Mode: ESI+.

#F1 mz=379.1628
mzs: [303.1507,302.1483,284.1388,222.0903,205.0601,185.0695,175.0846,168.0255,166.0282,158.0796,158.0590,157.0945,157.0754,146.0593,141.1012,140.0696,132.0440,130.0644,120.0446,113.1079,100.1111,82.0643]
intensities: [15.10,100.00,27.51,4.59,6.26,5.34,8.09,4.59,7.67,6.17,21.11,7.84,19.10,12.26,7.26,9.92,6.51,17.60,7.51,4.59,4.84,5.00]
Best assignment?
Low-mass fragments fit 157.0754 C10H9N2+, 130.0644 C9H8N+. Often a marker: 130.0644 (indole methylene); isomers are possible. No confident formula. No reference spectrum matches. Eluted at 5.0 min.

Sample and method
Source: Streptomyces sp. BRA-346
Instrument: ESI-qQTOF Impact II
Sample metadata: treatment: procaine; medium: A1 medium; dose: 100 uM
Study: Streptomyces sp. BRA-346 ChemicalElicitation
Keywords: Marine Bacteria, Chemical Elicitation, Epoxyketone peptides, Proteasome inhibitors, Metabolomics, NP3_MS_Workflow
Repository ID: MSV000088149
